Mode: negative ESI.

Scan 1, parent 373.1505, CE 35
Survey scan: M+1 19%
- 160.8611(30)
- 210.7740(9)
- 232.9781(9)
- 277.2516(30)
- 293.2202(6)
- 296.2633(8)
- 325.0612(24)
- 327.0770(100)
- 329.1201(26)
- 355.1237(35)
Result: Tentative composition C17H25O9-. A better scan would help confirm this. Some main peaks are unassigned, so the spectrum may be mixed. Eluted at 37.5 min.

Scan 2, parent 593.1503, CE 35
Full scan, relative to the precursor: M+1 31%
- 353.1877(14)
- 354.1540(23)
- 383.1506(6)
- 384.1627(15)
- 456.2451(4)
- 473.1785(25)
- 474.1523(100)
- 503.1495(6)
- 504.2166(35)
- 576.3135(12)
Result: Ion formula C27H29O15-; adduct and structure open. A better scan would help confirm this. Eluted at 37.5 min.

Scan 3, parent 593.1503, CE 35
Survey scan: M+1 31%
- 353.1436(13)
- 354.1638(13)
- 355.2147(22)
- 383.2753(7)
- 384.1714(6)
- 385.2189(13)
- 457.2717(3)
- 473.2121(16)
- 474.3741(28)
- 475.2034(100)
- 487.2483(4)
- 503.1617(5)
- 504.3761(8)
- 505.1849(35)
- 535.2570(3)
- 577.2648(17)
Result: Ion formula C27H29O15-; adduct and structure open. A better scan would help confirm this. Some main peaks are unassigned, so the spectrum may be mixed. Eluted at 37.5 min.

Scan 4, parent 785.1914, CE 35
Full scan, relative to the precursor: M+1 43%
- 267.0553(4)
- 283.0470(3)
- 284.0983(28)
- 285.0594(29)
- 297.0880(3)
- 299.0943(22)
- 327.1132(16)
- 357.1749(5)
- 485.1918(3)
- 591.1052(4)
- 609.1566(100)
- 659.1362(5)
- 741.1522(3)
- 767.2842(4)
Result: Tentative composition C37H37O19-. A better scan would help confirm this. Eluted at 37.5 min.

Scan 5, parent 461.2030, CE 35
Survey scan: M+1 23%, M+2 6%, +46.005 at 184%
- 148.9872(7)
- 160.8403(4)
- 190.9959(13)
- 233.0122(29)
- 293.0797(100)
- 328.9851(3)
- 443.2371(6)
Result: Ion formula C21H33O11-; adduct and structure open. A better scan would help confirm this. Some main peaks are unassigned, so the spectrum may be mixed. Eluted at 37.5 min.

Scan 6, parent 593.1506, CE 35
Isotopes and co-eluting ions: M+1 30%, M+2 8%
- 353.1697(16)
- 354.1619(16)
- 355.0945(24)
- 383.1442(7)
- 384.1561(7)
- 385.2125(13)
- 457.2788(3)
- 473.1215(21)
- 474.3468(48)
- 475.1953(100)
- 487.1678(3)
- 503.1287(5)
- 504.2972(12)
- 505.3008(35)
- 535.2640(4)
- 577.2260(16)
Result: Tentative composition C27H29O15-. A better scan would help confirm this. Some main peaks are unassigned, so the spectrum may be mixed. Eluted at 37.6 min.

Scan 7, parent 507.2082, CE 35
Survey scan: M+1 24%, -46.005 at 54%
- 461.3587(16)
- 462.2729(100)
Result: Tentative composition C22H35O13-. Some main peaks are unassigned, so the spectrum may be mixed. Eluted at 37.7 min.

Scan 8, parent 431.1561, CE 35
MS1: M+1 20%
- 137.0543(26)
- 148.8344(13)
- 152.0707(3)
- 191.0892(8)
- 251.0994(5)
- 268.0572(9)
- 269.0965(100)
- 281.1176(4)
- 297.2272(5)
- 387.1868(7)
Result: Tentative composition C19H27O11-. Some main peaks are unassigned, so the spectrum may be mixed. Eluted at 37.7 min.

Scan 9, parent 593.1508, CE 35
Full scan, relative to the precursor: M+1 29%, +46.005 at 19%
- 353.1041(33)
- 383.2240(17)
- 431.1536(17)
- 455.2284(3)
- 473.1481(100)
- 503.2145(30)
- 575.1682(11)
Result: Tentative composition C27H29O15-. Eluted at 37.8 min.

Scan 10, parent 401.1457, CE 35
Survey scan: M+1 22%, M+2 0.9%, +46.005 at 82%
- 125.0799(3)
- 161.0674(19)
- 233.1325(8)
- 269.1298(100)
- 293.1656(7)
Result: Ion formula C18H25O10-; adduct and structure open. A better scan would help confirm this. Some main peaks are unassigned, so the spectrum may be mixed. Eluted at 37.9 min.

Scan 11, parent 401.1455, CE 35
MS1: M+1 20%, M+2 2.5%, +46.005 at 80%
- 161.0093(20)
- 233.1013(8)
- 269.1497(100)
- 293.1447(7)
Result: Ion formula C18H25O10-; adduct and structure open. A better scan would help confirm this. Some main peaks are unassigned, so the spectrum may be mixed. Eluted at 37.9 min.

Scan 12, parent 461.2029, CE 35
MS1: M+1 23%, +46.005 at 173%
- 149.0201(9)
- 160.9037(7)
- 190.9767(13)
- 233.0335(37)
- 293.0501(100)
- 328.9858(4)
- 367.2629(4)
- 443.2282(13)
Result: Tentative composition C21H33O11-. Another ion of the same compound would help confirm this. Eluted at 37.9 min.

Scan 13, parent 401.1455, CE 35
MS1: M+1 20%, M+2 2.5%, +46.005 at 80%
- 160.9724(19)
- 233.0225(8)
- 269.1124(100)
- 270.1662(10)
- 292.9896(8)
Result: Ion formula C18H25O10-; adduct and structure open. A better scan would help confirm this. Some main peaks are unassigned, so the spectrum may be mixed. Eluted at 37.9 min.

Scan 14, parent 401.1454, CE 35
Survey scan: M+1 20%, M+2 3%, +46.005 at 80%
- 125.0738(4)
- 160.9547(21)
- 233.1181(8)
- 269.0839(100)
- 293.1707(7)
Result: Ion formula C18H25O10-; adduct and structure open. A better scan would help confirm this. Eluted at 38.0 min.

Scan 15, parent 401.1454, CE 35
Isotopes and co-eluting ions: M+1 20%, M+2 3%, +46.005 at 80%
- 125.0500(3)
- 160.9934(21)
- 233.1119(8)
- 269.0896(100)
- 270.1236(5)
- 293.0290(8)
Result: Ion formula C18H25O10-; adduct and structure open. A better scan would help confirm this. Eluted at 38.0 min.

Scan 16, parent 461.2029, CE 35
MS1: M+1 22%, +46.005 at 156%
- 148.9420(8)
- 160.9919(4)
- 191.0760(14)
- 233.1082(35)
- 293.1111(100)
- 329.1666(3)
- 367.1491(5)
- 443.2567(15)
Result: Tentative composition C21H33O11-. Another ion of the same compound would help confirm this. Eluted at 38.0 min.

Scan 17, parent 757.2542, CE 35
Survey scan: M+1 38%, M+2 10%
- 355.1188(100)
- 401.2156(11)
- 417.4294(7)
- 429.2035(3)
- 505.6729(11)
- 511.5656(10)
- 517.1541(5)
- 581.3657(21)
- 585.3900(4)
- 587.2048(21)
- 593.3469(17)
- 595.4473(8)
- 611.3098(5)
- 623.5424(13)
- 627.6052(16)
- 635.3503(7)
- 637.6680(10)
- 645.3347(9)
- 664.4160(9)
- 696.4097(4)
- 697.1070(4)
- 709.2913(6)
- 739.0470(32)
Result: Tentative composition C34H45O19-. Some main peaks are unassigned, so the spectrum may be mixed. Eluted at 38.1 min.

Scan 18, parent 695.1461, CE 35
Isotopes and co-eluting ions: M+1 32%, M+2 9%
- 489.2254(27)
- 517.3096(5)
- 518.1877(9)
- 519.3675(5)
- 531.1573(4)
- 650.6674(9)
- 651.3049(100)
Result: Tentative composition C30H31O19-. A better scan would help confirm this. Some main peaks are unassigned, so the spectrum may be mixed. Eluted at 38.2 min.

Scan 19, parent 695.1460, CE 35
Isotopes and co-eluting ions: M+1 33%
- 489.2494(23)
- 531.0951(4)
- 651.1584(100) = C29H31O17- (CO2 lost)
Result: C30H31O19-; most likely C30H32O19 as [M-H]-. No structure assigned. (p = 0.72). Eluted at 38.2 min.

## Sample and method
Listed for the study as a whole: Petroselinum crispum, blank sample
Instrument: LTQ-FT (Thermo Fisher Scientific)
Sample metadata: cultivar: Paramount; organism: Petroselinum crispum; tissue: shoot; treatment: greenhouse grown, 15N labeled
Title: LC-MS analysis of parsley
